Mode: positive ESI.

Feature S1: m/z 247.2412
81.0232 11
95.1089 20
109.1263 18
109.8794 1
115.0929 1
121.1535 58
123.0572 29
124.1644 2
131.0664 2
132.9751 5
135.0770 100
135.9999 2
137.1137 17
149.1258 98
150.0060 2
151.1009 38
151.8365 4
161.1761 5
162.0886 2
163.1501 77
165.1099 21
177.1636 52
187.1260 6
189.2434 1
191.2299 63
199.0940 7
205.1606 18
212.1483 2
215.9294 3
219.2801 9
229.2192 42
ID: Ion formula C18H31+; adduct and structure open. A better scan would help confirm this. Some main peaks are unassigned, so the spectrum may be mixed. tR 39.9 min.

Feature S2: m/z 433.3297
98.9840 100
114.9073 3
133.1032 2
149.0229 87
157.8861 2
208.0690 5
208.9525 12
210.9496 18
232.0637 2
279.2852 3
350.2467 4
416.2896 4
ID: Best ion formula, uncertain: C27H45O4+. Some main peaks are unassigned, so the spectrum may be mixed. tR 40.1 min.

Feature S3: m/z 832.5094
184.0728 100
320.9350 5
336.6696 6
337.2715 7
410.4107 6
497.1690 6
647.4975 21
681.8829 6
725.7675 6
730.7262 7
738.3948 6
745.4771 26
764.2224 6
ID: C46H75NO10P+; most likely C46H74NO10P as [M+H]+. No structure assigned. tR 40.3 min.
Peaks:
- 184.0728 C5H15NO4P+
- 745.4771 C43H70O8P+

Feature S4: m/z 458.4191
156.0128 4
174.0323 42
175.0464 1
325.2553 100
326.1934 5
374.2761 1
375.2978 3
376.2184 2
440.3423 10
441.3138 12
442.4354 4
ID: Ion formula C27H56NO4+; adduct and structure open. A better scan would help confirm this. tR 40.4 min.

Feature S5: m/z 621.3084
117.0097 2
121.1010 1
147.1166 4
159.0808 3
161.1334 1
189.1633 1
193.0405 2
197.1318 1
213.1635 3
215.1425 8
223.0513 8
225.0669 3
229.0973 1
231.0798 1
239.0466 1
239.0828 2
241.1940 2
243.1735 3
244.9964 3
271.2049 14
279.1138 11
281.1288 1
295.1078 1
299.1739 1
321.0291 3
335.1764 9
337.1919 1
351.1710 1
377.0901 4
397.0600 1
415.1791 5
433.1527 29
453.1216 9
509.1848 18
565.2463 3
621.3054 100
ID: Precursor loses C4H8 to 565.2463. Small ions: 147.1166 C11H15+. tR 40.4 min.

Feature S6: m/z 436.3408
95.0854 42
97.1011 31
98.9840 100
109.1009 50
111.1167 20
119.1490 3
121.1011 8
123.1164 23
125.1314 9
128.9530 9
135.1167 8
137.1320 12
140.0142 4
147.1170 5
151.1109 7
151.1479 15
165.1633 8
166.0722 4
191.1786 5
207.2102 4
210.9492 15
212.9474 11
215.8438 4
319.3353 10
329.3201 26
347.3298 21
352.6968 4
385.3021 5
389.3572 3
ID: Best ion formula, uncertain: C26H46NO4+. A better scan would help confirm this. tR 40.4 min.
Peaks:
- 95.0854 C7H11+
- 97.1011 C7H13+
- 109.1009 C8H13+
- 111.1167 C8H15+
- 121.1011 C9H13+
- 123.1164 C9H15+
- 125.1314 C9H17+
- 135.1167 C10H15+
- 137.1320 C10H17+
- 147.1170 C11H15+
- 151.1109 C10H15O+
- 151.1479 C11H19+
- 165.1633 C12H21+
- 191.1786 C14H23+
- 319.3353 C23H43+
- 329.3201 C24H41+
- 347.3298 C24H43O+
Chance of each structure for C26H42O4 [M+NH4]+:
- Maxacalcitol, C=C1C(=CC=C2CCCC3(C)C2CCC3C(C)OCCC(C)(C)O)CC(O)CC1O 21%
- none of these 79%

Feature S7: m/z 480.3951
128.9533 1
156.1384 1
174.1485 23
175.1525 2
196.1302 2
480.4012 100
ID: Small ions: 174.1485 C9H20NO2+, 156.1384 C9H18NO+. tR 40.5 min.

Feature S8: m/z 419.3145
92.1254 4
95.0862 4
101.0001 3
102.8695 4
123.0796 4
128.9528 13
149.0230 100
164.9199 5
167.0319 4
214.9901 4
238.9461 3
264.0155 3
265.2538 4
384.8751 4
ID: Ion formula C26H43O4+; adduct and structure open. Likely class: Benzene and substituted derivatives. A better scan would help confirm this. tR 40.5 min.
Peaks:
- 95.0862 C7H11+
- 149.0230 C8H5O3+
Chance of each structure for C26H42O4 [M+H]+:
- Diisononyl phthalate, CC(C)CCCCCCOC(=O)c1ccccc1C(=O)OCCCCCCC(C)C 21%
- Octyl decyl phthalate, CCCCCCCCCCOC(=O)c1ccccc1C(=O)OCCCCCCCC 4%
- 2-O-(5-methylhexyl) 1-O-undecyl benzene-1,2-dicarboxylate, CCCCCCCCCCCOC(=O)c1ccccc1C(=O)OCCCCC(C)C 3%
- Dinonyl phthalate, CCCCCCCCCOC(=O)c1ccccc1C(=O)OCCCCCCCCC 3%
- 1-O-dodecyl 2-O-(4-methylpentyl) benzene-1,2-dicarboxylate, CCCCCCCCCCCCOC(=O)c1ccccc1C(=O)OCCCC(C)C 3%
- none of these 66%

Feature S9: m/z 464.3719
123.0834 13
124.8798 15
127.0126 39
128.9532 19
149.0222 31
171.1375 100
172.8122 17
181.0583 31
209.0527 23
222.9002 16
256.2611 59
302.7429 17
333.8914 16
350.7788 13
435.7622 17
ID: Ion formula C28H50NO4+; adduct and structure open. A better scan would help confirm this. tR 40.5 min.

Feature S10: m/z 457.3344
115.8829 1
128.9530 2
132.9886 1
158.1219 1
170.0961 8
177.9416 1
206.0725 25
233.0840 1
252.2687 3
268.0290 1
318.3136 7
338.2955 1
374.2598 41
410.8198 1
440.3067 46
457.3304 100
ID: Small ions: 170.0961 C12H12N+. Ranked ion formulas (unconfirmed): C29H46ClN2+ (81% of fragment height). tR 40.7 min.

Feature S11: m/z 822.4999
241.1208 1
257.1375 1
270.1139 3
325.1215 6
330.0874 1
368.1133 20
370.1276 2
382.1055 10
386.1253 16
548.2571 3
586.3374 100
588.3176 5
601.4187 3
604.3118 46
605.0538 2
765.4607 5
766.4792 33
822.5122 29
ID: C48H69N3NaO7+; most likely C48H69N3O7 as [M+Na]+. No structure assigned. A better scan would help confirm this. tR 40.9 min.
Peaks:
- 325.1215 C23H17O2+
- 368.1133 C20H18NO6+
- 588.3176 C36H43N3NaO3+
- 604.3118 C36H43N3NaO4+
- 766.4792 C47H64N3O6+
Chance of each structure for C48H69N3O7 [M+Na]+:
- CC(C)(C)c1cc(Cn2c(=O)n(Cc3cc(C(C)(C)C)c(O)c(C(C)(C)C)c3)c(=O)n(Cc3cc(C(C)(C)C)c(O)c(C(C)(C)CO)c3)c2=O)cc(C(C)(C)C)c1O (in silico) 5%
- CC(C)(C)c1cc(Cn2c(=O)n(Cc3cc(C(C)(C)C)c(O)c(C(C)(C)C)c3)c(=O)n(C(O)c3cc(C(C)(C)C)c(O)c(C(C)(C)C)c3)c2=O)cc(C(C)(C)C)c1O (in silico) 3%
- CC(C)(C)c1cc(Cn2c(=O)n(Cc3cc(C(C)(C)C)c(O)c(C(C)(C)C)c3)c(=O)n(Cc3cc(C(C)(C)C)c(O)c(C(C)(C)C)c3O)c2=O)cc(C(C)(C)C)c1O (in silico) 3%
- none of these 89%

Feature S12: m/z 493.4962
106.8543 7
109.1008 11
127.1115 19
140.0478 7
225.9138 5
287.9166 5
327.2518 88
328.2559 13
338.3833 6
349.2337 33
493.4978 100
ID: Small ions: 127.1115 C8H15O+, 109.1008 C8H13+. tR 41.0 min.

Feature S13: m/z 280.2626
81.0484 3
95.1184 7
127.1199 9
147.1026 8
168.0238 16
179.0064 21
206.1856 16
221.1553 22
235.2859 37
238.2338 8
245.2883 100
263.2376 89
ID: Best ion formula, uncertain: C18H34NO+. Some main peaks are unassigned, so the spectrum may be mixed. tR 41.1 min.

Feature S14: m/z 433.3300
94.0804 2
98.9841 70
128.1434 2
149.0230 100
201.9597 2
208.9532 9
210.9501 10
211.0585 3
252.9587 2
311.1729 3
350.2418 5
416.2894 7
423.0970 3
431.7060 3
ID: Best ion formula, uncertain: C27H45O4+. tR 41.2 min.
Peaks:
- 149.0230 C8H5O3+
Chance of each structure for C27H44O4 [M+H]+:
- 2-O-decyl 1-O-nonyl benzene-1,2-dicarboxylate, CCCCCCCCCCOC(=O)c1ccccc1C(=O)OCCCCCCCCC 16%
- none of these 84%

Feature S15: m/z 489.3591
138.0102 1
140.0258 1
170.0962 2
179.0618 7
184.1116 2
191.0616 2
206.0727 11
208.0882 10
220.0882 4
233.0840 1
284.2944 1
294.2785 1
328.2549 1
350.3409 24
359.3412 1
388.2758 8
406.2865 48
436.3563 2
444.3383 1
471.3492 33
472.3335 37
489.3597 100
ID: Precursor loses NH3 to 472.3335, H2O to 471.3492. Ranked ion formulas (unconfirmed): C30H50ClN2O+ (100% of fragment height). tR 41.2 min.

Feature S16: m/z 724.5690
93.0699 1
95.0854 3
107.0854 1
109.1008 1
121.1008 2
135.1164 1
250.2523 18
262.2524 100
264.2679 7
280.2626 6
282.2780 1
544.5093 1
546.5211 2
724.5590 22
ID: A weak lead: HexCer 36:3;O2, C42H77NO8, [M+H]+. tR 41.5 min.
Peaks:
- 250.2523 C17H32N+
- 262.2524 C18H32N+
- 264.2679 C18H34N+
- 280.2626 C18H34NO+

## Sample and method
Source: Mus musculus
Instrument: LTQ Orbitrap Velos
Preparation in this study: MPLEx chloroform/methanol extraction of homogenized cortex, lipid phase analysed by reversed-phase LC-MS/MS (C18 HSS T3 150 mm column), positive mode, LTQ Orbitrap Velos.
This injection: strain: C57BL/6J; extract: MPLEx chloroform/methanol, lipid phase; time: 4 days; treatment: wild-type West Nile virus; method: LC-MS/MS lipidomics, positive mode, C18 150 mm; material: brain cortex
Data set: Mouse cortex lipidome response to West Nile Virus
Tags: omics, lipidomics, WNV
